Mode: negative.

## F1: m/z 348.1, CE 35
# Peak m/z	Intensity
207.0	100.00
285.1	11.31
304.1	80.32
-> Tentatively Ampicillin, CC1(C)SC2C(NC(=O)C(N)c3ccccc3)C(=O)N2C1C(=O)O or a related isomer (C16H19N3O4S, [M-H]-). This scan alone may not settle the call. Eluted at 1737 s.
Candidates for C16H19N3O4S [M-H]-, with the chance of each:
56% Ampicillin, CC1(C)SC2C(NC(=O)C(N)c3ccccc3)C(=O)N2C1C(=O)O
6% CC1(C)SC2CN(NC(=O)Cc3ccccc3)C(=O)N2C1C(=O)O
6% Penicillin T, CC1(C)SC2C(NC(=O)Cc3ccc(N)cc3)C(=O)N2C1C(=O)O
4% cephradine, CC1=C(C(=O)O)N2C(=O)C(NC(=O)C(N)C3=CCC=CC3)C2SC1
28% not listed

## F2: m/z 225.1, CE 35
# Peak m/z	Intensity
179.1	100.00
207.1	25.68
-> Tentative composition C7H13O8-. This scan alone may not settle the call. Eluted at 1738 s.

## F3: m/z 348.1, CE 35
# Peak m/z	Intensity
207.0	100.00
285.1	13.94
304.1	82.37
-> Tentatively Ampicillin, CC1(C)SC2C(NC(=O)C(N)c3ccccc3)C(=O)N2C1C(=O)O or a related isomer (C16H19N3O4S, [M-H]-). This scan alone may not settle the call. Eluted at 1739 s.
Candidates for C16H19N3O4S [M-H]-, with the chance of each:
56% Ampicillin, CC1(C)SC2C(NC(=O)C(N)c3ccccc3)C(=O)N2C1C(=O)O
6% CC1(C)SC2CN(NC(=O)Cc3ccccc3)C(=O)N2C1C(=O)O
6% Penicillin T, CC1(C)SC2C(NC(=O)Cc3ccc(N)cc3)C(=O)N2C1C(=O)O
4% cephradine, CC1=C(C(=O)O)N2C(=O)C(NC(=O)C(N)C3=CCC=CC3)C2SC1
28% not listed

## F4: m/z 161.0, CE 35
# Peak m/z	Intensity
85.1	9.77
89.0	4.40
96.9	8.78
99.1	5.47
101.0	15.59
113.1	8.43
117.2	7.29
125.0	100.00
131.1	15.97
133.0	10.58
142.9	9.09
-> Tentative composition C6H3Cl2O-. Possibly formed in the source. Eluted at 1739 s.

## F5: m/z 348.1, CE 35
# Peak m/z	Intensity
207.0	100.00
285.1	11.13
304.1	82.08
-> Tentatively Ampicillin, CC1(C)SC2C(NC(=O)C(N)c3ccccc3)C(=O)N2C1C(=O)O or a related isomer (C16H19N3O4S, [M-H]-). This scan alone may not settle the call. Eluted at 1740 s.
Candidates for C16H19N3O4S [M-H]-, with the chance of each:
56% Ampicillin, CC1(C)SC2C(NC(=O)C(N)c3ccccc3)C(=O)N2C1C(=O)O
6% CC1(C)SC2CN(NC(=O)Cc3ccccc3)C(=O)N2C1C(=O)O
6% Penicillin T, CC1(C)SC2C(NC(=O)Cc3ccc(N)cc3)C(=O)N2C1C(=O)O
4% cephradine, CC1=C(C(=O)O)N2C(=O)C(NC(=O)C(N)C3=CCC=CC3)C2SC1
28% not listed

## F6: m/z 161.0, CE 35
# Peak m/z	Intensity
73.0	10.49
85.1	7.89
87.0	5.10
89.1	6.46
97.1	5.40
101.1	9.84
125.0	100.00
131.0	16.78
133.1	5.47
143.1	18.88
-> Tentative composition C6H3Cl2O-. Possibly formed in the source. Eluted at 1741 s.

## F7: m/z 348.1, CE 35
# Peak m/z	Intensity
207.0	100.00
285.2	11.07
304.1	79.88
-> Tentatively Ampicillin, CC1(C)SC2C(NC(=O)C(N)c3ccccc3)C(=O)N2C1C(=O)O or a related isomer (C16H19N3O4S, [M-H]-). This scan alone may not settle the call. Eluted at 1742 s.
Candidates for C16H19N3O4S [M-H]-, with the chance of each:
68% Ampicillin, CC1(C)SC2C(NC(=O)C(N)c3ccccc3)C(=O)N2C1C(=O)O
3% Penicillin T, CC1(C)SC2C(NC(=O)Cc3ccc(N)cc3)C(=O)N2C1C(=O)O
29% not listed

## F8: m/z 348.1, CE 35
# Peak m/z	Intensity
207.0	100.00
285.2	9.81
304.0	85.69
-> Tentatively Ampicillin, CC1(C)SC2C(NC(=O)C(N)c3ccccc3)C(=O)N2C1C(=O)O or a related isomer (C16H19N3O4S, [M-H]-). This scan alone may not settle the call. Eluted at 1744 s.
Candidates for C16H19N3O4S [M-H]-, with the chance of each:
68% Ampicillin, CC1(C)SC2C(NC(=O)C(N)c3ccccc3)C(=O)N2C1C(=O)O
3% Penicillin T, CC1(C)SC2C(NC(=O)Cc3ccc(N)cc3)C(=O)N2C1C(=O)O
29% not listed

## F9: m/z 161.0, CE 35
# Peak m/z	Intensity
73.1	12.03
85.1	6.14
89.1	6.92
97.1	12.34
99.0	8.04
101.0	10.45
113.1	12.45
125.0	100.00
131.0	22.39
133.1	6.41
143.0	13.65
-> Composition C6H3Cl2O-; not identified further. Possibly formed in the source. Eluted at 1745 s.

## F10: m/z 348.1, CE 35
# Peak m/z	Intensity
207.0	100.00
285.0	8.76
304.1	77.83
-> Tentatively Ampicillin, CC1(C)SC2C(NC(=O)C(N)c3ccccc3)C(=O)N2C1C(=O)O or a related isomer (C16H19N3O4S, [M-H]-). This scan alone may not settle the call. Eluted at 1745 s.
Candidates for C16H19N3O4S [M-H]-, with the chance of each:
68% Ampicillin, CC1(C)SC2C(NC(=O)C(N)c3ccccc3)C(=O)N2C1C(=O)O
3% Penicillin T, CC1(C)SC2C(NC(=O)Cc3ccc(N)cc3)C(=O)N2C1C(=O)O
29% not listed

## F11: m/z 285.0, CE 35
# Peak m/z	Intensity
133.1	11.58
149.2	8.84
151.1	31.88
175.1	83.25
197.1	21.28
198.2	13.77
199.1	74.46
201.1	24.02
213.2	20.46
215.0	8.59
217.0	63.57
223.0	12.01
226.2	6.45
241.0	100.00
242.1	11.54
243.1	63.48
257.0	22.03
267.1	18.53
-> Tentative composition C15H9O6-. Eluted at 1745 s.

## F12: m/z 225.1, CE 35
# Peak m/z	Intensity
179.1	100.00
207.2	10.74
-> Tentative composition C7H13O8-. This scan alone may not settle the call. Eluted at 1746 s.

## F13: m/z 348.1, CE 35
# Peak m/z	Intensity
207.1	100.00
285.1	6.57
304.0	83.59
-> Tentatively Ampicillin, CC1(C)SC2C(NC(=O)C(N)c3ccccc3)C(=O)N2C1C(=O)O or a related isomer (C16H19N3O4S, [M-H]-). This scan alone may not settle the call. Eluted at 1747 s.
Candidates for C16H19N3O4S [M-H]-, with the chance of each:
68% Ampicillin, CC1(C)SC2C(NC(=O)C(N)c3ccccc3)C(=O)N2C1C(=O)O
3% Penicillin T, CC1(C)SC2C(NC(=O)Cc3ccc(N)cc3)C(=O)N2C1C(=O)O
29% not listed

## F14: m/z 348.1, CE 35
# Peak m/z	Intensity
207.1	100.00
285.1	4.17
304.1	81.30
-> Tentative composition C16H18N3O4S-. This scan alone may not settle the call. Eluted at 1749 s.

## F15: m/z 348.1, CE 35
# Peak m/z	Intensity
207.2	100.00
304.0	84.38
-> Tentative composition C16H18N3O4S-. This scan alone may not settle the call. Eluted at 1750 s.

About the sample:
Listed for the study as a whole: Jatropha curcas, blank sample
Acquired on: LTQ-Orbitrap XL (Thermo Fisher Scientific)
Sample metadata: tissue: fruit; dev stage: stage 1 (female flower-buds); isolate: KDRI2022_SE15_JC0001
Project: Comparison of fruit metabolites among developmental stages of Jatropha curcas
